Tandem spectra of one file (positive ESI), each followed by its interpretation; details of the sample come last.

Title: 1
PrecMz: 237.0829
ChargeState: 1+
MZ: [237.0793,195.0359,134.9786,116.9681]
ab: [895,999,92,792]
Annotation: Probably not a sample metabolite as such: calcium adduct ion, CaC8H21O3S+. Retention time: 62.5 min.

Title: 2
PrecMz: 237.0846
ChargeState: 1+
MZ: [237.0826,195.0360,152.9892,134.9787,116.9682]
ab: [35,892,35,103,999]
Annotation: Probably not a sample metabolite as such: calcium adduct ion, CaC8H21O3S+. Retention time: 67.9 min.

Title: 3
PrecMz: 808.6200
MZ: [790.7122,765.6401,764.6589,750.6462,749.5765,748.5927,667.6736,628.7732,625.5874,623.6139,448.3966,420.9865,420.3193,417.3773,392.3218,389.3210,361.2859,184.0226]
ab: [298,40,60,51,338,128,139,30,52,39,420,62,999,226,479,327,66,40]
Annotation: Best ion formula, uncertain: C47H87NO7P+. Retention time: 63.3 min.

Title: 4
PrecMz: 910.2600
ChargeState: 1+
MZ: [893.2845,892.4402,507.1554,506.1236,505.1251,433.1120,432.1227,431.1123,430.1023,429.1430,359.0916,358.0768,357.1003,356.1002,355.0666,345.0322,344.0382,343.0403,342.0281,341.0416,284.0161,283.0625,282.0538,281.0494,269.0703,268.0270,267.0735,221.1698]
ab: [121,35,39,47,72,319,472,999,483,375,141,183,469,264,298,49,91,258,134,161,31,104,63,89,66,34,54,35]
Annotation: Best ion formula, uncertain: C40H48NO23+. Retention time: 65.8 min.
Annotated peaks: 281.0494: C9H13O10+ | 355.0666: C15H15O10+ | 357.1003: C22H15NO4+• | 358.0768: C14H16NO10+ | 359.0916: C22H15O5+ | 429.1430: C22H23NO8+• | 430.1023: C10H24NO17+ | 431.1123: C25H19O7+ | 432.1227: C28H18NO4+ | 433.1120: C21H21O10+ | 505.1251: C13H29O20+

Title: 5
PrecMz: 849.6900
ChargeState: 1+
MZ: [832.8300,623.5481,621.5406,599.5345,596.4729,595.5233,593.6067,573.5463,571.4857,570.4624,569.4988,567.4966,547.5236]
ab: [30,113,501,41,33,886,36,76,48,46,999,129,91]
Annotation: Best ion formula, uncertain: C53H94NaO6+. A better scan would help confirm this. Retention time: 68.5 min.

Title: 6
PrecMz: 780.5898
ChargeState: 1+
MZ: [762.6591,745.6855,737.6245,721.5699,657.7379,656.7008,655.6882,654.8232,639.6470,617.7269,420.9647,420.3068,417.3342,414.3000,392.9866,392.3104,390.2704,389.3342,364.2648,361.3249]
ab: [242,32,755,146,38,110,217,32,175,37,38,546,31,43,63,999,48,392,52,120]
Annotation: Best ion formula, uncertain: C45H83NO7P+. Retention time: 63.2 min.

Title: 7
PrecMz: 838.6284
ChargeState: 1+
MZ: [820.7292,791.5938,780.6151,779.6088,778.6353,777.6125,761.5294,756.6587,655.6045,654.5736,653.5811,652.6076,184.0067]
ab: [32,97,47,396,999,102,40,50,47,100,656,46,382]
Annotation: Likely the lipid PC 38:1 (C46H90NO8P, [M+Na]+). This ion alone may not settle the call. Retention time: 61.4 min.
Annotated peaks: 655.6045: C44H79O3+ | 777.6125: C45H87NaO6P+ | 778.6353: C43H89NO8P+ | 791.5938: C45H85NaO7P+

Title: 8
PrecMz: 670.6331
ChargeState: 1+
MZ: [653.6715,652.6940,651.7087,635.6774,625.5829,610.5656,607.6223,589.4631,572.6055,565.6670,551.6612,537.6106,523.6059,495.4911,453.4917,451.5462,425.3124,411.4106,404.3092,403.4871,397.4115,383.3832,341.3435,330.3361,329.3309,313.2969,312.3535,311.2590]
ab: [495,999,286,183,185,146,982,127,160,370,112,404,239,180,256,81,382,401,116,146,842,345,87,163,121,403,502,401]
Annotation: Best ion formula, uncertain: C41H84NO5+. Retention time: 64.5 min.

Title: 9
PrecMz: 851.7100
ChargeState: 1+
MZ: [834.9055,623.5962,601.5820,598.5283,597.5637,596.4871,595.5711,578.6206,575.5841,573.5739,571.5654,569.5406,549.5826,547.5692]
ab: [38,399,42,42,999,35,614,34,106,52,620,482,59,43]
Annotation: Best ion formula, uncertain: C53H96NaO6+. A better scan would help confirm this. Retention time: 69.3 min.

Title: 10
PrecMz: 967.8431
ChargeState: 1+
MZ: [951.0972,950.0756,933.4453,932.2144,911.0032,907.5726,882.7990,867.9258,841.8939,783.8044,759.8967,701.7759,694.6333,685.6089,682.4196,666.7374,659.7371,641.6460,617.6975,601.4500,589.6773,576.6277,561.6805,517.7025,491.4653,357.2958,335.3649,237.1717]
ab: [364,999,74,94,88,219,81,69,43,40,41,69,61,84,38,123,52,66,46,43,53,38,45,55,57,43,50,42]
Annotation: Best ion formula, uncertain: C61H111N2O6+. This ion alone may not settle the call. Retention time: 70.7 min.

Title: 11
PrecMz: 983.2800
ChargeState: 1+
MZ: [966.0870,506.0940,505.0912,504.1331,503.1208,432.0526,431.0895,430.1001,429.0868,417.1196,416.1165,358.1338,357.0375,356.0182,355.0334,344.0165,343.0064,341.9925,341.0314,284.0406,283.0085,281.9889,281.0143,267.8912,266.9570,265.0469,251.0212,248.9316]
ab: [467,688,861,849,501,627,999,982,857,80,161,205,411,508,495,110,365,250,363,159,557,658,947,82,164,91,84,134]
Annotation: Reads as siloxane background ion. A better scan would help confirm this. Retention time: 66.8 min.

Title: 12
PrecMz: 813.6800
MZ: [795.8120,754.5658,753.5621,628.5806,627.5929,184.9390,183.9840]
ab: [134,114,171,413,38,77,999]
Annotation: Best ion formula, uncertain: C47H94N2O6P+. This ion alone may not settle the call. Much of the strong signal is not assigned to this ion. Retention time: 60.9 min.

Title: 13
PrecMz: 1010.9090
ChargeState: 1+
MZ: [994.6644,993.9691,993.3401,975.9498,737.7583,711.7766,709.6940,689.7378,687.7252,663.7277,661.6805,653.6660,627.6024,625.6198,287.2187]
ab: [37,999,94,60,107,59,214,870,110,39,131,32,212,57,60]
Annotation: Best ion formula, uncertain: C65H120NO6+. Retention time: 72.8 min.

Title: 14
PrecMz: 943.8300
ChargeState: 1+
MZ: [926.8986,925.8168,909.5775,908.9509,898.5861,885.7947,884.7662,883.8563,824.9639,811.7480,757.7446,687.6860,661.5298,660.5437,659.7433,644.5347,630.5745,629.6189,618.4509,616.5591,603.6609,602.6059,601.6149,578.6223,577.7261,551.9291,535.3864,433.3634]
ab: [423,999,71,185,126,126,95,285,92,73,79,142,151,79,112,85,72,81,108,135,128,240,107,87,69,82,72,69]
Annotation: Best ion formula, uncertain: C60H111O7+. Retention time: 70.4 min.

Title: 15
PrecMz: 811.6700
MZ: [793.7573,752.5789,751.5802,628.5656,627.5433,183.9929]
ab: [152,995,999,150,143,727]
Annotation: Best ion formula, uncertain: C47H92N2O6P+. A better scan would help confirm this. Retention time: 61.5 min.

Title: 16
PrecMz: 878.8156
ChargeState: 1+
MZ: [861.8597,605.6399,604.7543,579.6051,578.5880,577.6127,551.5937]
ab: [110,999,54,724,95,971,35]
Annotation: The ion is C55H108NO6+. Retention time: 72.1 min.

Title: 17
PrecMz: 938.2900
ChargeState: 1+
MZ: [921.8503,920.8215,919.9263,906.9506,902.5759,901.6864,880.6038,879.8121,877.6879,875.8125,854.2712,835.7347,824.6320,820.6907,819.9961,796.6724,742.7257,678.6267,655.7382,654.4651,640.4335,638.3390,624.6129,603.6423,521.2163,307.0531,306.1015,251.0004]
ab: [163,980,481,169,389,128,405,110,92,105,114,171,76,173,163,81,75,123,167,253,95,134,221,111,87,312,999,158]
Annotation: Best ion formula, uncertain: C42H52NO23+. Retention time: 65.8 min.

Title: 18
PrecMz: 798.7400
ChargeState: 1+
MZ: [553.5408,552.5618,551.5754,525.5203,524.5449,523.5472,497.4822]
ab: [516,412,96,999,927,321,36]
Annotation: Best ion formula, uncertain: C49H98NO6+. What was isolated is the M+2 isotope of that ion. Retention time: 70.0 min.

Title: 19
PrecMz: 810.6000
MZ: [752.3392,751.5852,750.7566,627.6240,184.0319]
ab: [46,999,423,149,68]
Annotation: Likely the lipid PC 38:4 (C46H84NO8P, [M+H]+). Retention time: 61.6 min.
Annotated peaks: 751.5852: C44H82NO6P+•

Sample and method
Sample origin: Mus musculus
Instrument: LTQ Orbitrap Velos
Time: 1 days
Material: lung
Method: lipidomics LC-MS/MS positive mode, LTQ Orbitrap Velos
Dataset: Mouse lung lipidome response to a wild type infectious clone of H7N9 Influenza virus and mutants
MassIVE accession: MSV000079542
